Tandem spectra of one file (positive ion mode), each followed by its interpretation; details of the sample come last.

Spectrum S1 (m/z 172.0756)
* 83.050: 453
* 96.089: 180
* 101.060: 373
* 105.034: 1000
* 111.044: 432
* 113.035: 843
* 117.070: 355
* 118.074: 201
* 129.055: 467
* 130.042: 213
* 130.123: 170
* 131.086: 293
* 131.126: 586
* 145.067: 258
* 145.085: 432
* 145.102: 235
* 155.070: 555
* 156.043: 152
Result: Ion formula probably C11H10NO+. This ion alone may not settle the call. Much of the strong signal is not assigned to this ion. Elutes at 8.9 min.

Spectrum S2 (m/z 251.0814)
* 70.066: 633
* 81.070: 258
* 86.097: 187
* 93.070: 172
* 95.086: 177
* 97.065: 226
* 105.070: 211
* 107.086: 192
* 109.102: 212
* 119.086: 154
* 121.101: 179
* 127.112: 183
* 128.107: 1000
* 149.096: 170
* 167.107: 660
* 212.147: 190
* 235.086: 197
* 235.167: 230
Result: Low-mass fragments fit 149.096 C10H13O+, 128.107 C7H14NO+, 121.101 C9H13+, 105.070 C8H9+, 97.065 C6H9O+, 95.086 C7H11+, 93.070 C7H9+, 86.097 C5H12N+, 81.070 C6H9+. Possible markers: 86.097 (leucine or isoleucine immonium). Formula: undetermined. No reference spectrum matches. Elutes at 8.9 min.

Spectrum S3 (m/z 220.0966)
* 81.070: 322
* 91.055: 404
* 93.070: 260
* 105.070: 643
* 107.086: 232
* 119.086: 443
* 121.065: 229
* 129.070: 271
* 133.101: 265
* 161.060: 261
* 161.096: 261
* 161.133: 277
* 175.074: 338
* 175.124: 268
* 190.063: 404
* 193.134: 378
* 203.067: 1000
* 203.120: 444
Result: Ion formula probably C12H14NO3+. Elutes at 8.9 min.
Assigned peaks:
- m/z 190.063 C11H10O3+•
- m/z 161.096 C11H13O+ (loss of CHNO2)
- m/z 161.060 C10H9O2+ (loss of C2H5NO)
- m/z 133.101 C10H13+ (loss of C2HNO3)
- m/z 129.070 C10H9+ (loss of C2H5NO3)
- m/z 121.065 C8H9O+ (loss of C4H5NO2)
- m/z 119.086 C9H11+ (loss of C3H3NO3)
- m/z 107.086 C8H11+ (loss of C4H3NO3)
- m/z 105.070 C8H9+ (loss of C4H5NO3)
- m/z 93.070 C7H9+ (loss of C5H5NO3)
- m/z 91.055 C7H7+ (loss of C5H7NO3)
- m/z 81.070 C6H9+ (loss of C6H5NO3)

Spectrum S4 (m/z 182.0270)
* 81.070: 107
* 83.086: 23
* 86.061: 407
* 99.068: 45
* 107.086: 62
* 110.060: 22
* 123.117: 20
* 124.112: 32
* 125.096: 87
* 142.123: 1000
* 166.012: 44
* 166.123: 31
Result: Formula: undetermined. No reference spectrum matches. Elutes at 8.9 min.

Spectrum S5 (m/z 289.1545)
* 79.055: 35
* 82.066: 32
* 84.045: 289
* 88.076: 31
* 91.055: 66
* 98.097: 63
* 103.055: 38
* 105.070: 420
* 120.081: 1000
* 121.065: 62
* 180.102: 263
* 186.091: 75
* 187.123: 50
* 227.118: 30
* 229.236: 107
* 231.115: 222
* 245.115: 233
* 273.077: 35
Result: Ion formula probably C16H21N2O3+. Elutes at 9.0 min.
Assigned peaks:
- m/z 187.123 C12H15N2+ (loss of C4H6O3)
- m/z 186.091 C12H12NO+ (loss of C4H9NO2)
- m/z 180.102 C10H14NO2+ (loss of C6H7NO)
- m/z 121.065 C8H9O+ (loss of C8H12N2O2)
- m/z 120.081 C8H10N+ (loss of C8H11NO3)
- m/z 105.070 C8H9+ (loss of C8H12N2O3)
- m/z 98.097 C6H12N+ (loss of C10H9NO3)
- m/z 91.055 C7H7+ (loss of C9H14N2O3)
- m/z 84.045 C4H6NO+

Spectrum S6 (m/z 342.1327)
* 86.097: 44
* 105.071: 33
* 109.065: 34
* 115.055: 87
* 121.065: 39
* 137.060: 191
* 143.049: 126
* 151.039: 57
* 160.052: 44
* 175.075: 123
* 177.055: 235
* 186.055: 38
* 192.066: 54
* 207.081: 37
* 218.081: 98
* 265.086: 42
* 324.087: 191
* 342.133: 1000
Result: Reads as calcium adduct ion (CaC13H24N3O5+). Elutes at 9.0 min.

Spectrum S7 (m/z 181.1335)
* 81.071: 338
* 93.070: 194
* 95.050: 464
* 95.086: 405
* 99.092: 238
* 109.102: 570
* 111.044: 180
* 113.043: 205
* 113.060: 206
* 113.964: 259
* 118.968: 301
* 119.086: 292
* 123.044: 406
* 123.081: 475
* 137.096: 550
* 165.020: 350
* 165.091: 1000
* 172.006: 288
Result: Low-mass fragments fit 137.096 C9H13O+, 123.081 C8H11O+, 119.086 C9H11+, 109.102 C8H13+, 99.092 C5H11N2+, 95.086 C7H11+, 95.050 C6H7O+, 93.070 C7H9+, 81.071 C6H9+. Formula: undetermined. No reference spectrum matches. Elutes at 9.0 min.

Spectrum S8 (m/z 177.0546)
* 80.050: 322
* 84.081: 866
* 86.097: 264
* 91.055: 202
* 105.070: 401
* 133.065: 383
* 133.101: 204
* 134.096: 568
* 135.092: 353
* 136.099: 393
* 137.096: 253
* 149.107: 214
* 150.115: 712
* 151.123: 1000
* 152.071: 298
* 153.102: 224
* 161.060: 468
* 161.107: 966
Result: Neutral losses: CO2 to 133.065, C3H2O3 to 91.055. Low-mass fragments fit 105.070 C8H9+, 91.055 C7H7+. Possible markers: 91.055 (benzyl or tropylium). Formula: undetermined. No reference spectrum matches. Elutes at 9.0 min.

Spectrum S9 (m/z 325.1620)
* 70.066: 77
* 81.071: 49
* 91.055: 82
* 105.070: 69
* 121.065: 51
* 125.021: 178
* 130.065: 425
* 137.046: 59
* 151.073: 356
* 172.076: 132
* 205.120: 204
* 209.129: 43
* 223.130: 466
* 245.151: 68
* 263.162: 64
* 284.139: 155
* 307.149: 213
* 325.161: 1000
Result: Formula candidates: C13H21N6O4+ (score 0.81, explains 84%). The first would be C13H20N6O4 as [M+H]+. Under C13H21N6O4+: main product ions: 263.162 C12H19N6O+, 245.151 C12H17N6+, 223.130 C9H15N6O+, 209.129 C11H17N2O2+, 205.120 C9H13N6+, 137.046 C5H5N4O+, 130.065 C9H8N+, 121.065 C8H9O+, 105.070 C8H9+, 91.055 C7H7+, 81.071 C6H9+, 70.066 C4H8N+. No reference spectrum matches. Elutes at 9.0 min.

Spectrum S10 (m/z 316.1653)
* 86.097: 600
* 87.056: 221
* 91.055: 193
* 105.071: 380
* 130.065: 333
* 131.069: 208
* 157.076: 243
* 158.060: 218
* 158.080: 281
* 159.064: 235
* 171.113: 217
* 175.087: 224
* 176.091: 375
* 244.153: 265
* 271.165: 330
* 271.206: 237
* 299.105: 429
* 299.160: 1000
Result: Low-mass fragments fit 157.076 C10H9N2+, 130.065 C9H8N+, 105.071 C8H9+, 91.055 C7H7+, 87.056 C3H7N2O+, 86.097 C5H12N+. Possible markers: 130.065 (indole methylene), 91.055 (benzyl or tropylium), 86.097 (leucine or isoleucine immonium). Formula: undetermined. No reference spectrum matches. Elutes at 9.0 min.

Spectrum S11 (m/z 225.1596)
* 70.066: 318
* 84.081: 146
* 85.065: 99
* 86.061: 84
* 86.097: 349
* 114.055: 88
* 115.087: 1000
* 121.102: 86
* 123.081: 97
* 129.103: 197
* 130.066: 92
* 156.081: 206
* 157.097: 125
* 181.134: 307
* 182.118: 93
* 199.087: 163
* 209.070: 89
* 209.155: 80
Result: Ion formula probably C12H21N2O2+. This spectrum alone may not be enough to confirm it. Elutes at 9.1 min.
Assigned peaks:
- m/z 182.118 C10H16NO2+ (loss of C2H5N)
- m/z 181.134 C10H17N2O+ (loss of C2H4O)
- m/z 157.097 C7H13N2O2+ (loss of C5H8)
- m/z 130.066 C9H8N+ (loss of C3H13NO2)
- m/z 129.103 C6H13N2O+ (loss of C6H8O)
- m/z 123.081 C8H11O+ (loss of C4H10N2O)
- m/z 121.102 C9H13+ (loss of C3H8N2O2)
- m/z 115.087 C5H11N2O+ (loss of C7H10O)
- m/z 114.055 C5H8NO2+ (loss of C7H13N)
- m/z 86.097 C5H12N+ (loss of C7H9NO2)
- m/z 86.061 C4H8NO+ (loss of C8H13NO)
- m/z 85.065 C5H9O+ (loss of C7H12N2O)
- m/z 84.081 C5H10N+ (loss of C7H11NO2)
- m/z 70.066 C4H8N+ (loss of C8H13NO2)

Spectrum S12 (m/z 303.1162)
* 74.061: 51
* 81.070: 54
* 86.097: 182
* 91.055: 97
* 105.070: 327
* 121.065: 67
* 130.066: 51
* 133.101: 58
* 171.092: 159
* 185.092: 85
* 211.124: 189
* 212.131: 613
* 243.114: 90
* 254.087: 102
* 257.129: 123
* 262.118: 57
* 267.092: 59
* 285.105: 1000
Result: Low-mass fragments fit 171.092 C11H11N2+, 133.101 C10H13+, 130.066 C9H8N+, 121.065 C8H9O+, 105.070 C8H9+, 91.055 C7H7+, 86.097 C5H12N+, 81.070 C6H9+. Possible markers: 86.097 (leucine or isoleucine immonium). Formula: undetermined. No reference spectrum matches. Elutes at 9.1 min.

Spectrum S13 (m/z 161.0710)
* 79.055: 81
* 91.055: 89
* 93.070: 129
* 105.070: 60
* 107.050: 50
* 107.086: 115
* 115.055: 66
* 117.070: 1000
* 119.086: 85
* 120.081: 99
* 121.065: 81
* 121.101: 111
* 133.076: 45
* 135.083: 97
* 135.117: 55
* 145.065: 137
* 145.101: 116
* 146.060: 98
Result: Ion formula probably C9H9N2O+. Elutes at 9.1 min.

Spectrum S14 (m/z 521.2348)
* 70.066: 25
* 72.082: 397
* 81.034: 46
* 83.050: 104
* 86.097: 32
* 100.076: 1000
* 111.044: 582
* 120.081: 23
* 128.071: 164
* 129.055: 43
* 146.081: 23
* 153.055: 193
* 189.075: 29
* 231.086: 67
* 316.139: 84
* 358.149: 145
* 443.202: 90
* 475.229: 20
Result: Ion C22H37N2O12+, likely [M+H]+ of C22H36N2O12; structure open. Class: Carboxylic acids and derivatives. Elutes at 9.1 min.
Assigned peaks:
- m/z 443.202 C20H31N2O9+ (loss of C2H6O3)
- m/z 358.149 C16H24NO8+ (loss of C6H13NO4)
- m/z 316.139 C14H22NO7+
- m/z 231.086 C10H15O6+
- m/z 153.055 C8H9O3+
- m/z 129.055 C6H9O3+
- m/z 128.071 C6H10NO2+
- m/z 111.044 C6H7O2+
- m/z 100.076 C5H10NO+
- m/z 83.050 C5H7O+
- m/z 81.034 C5H5O+
- m/z 72.082 C4H10N+

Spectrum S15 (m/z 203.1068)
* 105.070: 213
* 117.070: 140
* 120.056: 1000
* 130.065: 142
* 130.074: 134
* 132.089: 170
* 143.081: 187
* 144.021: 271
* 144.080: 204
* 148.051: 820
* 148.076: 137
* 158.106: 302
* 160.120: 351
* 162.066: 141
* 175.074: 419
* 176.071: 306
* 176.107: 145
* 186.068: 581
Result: Ion formula probably C13H15O2+. This spectrum alone may not be enough to confirm it. Elutes at 9.1 min.

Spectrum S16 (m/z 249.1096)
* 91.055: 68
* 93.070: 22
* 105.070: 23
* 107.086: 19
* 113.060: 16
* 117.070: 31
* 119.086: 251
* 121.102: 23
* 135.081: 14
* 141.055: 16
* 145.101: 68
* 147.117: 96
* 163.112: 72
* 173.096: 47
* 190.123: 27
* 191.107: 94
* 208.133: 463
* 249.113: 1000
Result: Low-mass fragments fit 163.112 C11H15O+, 147.117 C11H15+, 119.086 C9H11+, 105.070 C8H9+, 91.055 C7H7+. Formula: undetermined. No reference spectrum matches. Elutes at 9.1 min.

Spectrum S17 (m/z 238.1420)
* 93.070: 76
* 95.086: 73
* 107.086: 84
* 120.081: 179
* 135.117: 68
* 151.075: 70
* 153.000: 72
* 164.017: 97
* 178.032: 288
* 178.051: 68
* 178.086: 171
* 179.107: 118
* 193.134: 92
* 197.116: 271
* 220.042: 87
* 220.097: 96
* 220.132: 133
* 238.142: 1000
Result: Neutral losses: H2O to 220.132. Low-mass fragments fit 135.117 C10H15+, 95.086 C7H11+. Formula: undetermined. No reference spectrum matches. Elutes at 9.1 min.

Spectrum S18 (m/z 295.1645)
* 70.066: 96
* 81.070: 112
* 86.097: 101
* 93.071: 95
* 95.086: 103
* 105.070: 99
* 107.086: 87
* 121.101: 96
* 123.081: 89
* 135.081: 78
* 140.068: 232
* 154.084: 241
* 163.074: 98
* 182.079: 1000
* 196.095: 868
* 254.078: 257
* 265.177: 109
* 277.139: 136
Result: Low-mass fragments fit 135.081 C9H11O+, 123.081 C8H11O+, 121.101 C9H13+, 107.086 C8H11+, 105.070 C8H9+, 95.086 C7H11+, 93.071 C7H9+, 86.097 C5H12N+, 81.070 C6H9+. Formula: undetermined. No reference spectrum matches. Elutes at 9.1 min.

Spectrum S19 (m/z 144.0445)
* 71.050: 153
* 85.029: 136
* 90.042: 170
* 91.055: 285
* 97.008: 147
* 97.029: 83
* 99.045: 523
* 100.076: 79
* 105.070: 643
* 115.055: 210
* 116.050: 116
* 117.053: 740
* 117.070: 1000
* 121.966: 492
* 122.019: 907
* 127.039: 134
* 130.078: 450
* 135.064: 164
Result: Ion formula probably C9H6NO+. This ion alone may not settle the call. Much of the strong signal is not assigned to this ion. Elutes at 9.1 min.

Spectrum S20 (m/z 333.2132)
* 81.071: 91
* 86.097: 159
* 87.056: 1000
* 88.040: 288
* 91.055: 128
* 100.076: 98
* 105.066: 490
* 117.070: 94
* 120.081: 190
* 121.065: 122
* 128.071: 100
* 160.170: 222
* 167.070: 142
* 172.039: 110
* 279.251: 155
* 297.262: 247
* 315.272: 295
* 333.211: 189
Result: Low-mass fragments fit 160.170 C9H22NO+, 128.071 C6H10NO2+, 121.065 C8H9O+, 120.081 C8H10N+, 117.070 C9H9+, 105.066 C3H9N2O2+, 100.076 C5H10NO+, 91.055 C7H7+, 88.040 C3H6NO2+, 87.056 C3H7N2O+, 86.097 C5H12N+, 81.071 C6H9+. Possible markers: 120.081 (phenylalanine immonium), 86.097 (leucine or isoleucine immonium). Formula candidates: C14H29N4O5+ (score 0.35, explains 80%). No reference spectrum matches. Elutes at 9.2 min.

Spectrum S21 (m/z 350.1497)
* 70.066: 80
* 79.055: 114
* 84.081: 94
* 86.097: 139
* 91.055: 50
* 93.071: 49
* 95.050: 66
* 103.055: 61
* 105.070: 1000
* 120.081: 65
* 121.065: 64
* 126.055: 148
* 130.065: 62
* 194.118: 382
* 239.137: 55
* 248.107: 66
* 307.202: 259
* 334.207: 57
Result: Low-mass fragments fit 130.065 C9H8N+, 126.055 C6H8NO2+, 121.065 C8H9O+, 120.081 C8H10N+, 105.070 C8H9+, 103.055 C8H7+, 95.050 C6H7O+, 86.097 C5H12N+, 84.081 C5H10N+, 79.055 C6H7+, 70.066 C4H8N+. Formula: undetermined. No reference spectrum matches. Elutes at 9.2 min.

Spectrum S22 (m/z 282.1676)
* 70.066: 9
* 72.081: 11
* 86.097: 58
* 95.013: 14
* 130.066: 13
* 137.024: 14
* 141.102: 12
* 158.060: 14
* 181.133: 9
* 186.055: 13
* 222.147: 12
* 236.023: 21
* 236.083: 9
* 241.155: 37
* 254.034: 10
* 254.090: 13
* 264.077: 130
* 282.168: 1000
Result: Low-mass fragments fit 86.097 C5H12N+, 72.081 C4H10N+. Possible markers: 86.097 (leucine or isoleucine immonium). Formula: undetermined. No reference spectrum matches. Elutes at 9.2 min.

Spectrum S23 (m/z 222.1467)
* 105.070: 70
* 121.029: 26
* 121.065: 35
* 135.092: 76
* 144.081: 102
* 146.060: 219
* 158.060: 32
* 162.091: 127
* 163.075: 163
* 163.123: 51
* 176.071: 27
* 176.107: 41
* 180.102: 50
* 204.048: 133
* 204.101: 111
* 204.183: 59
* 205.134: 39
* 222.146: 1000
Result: Low-mass fragments fit 163.123 C10H15N2+. Formula: undetermined. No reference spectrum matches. Elutes at 9.2 min.

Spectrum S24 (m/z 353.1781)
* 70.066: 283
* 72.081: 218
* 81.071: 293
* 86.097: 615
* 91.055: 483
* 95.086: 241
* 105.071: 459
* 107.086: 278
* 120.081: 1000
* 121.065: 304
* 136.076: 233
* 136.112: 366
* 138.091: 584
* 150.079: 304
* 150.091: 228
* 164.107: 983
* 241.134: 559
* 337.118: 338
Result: Low-mass fragments fit 164.107 C10H14NO+, 150.091 C9H12NO+, 138.091 C8H12NO+, 136.112 C9H14N+, 136.076 C8H10NO+, 121.065 C8H9O+, 120.081 C8H10N+, 107.086 C8H11+, 105.071 C8H9+, 95.086 C7H11+, 91.055 C7H7+, 86.097 C5H12N+, 72.081 C4H10N+. Possible markers: 136.076 (tyrosine immonium), 120.081 (phenylalanine immonium), 91.055 (benzyl or tropylium). Formula: undetermined. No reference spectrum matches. Elutes at 9.2 min.

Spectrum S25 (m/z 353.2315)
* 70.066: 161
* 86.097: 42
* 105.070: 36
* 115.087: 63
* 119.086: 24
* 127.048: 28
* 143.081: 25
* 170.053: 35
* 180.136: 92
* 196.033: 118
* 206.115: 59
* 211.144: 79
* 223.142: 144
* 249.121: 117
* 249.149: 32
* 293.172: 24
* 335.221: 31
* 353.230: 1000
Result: Neutral losses: H2O to 335.221. Low-mass fragments fit 143.081 C6H11N2O2+, 119.086 C9H11+, 115.087 C5H11N2O+, 105.070 C8H9+, 86.097 C5H12N+. Possible markers: 86.097 (leucine or isoleucine immonium). Formula: undetermined. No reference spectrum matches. Elutes at 9.2 min.

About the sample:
MS platform: Q Exactive
Study design: Streptomyces sp. 11-1-2, a potato scab pathogen, was cultured on two nutrient-rich agar media to profile its specialized metabolites, including the phytotoxins nigericin and geldanamycin. Extracts from strain cultures were compared with medium-only controls.
Medium: modified maltose-yeast extract-malt extract agar
Run type: medium control
Title: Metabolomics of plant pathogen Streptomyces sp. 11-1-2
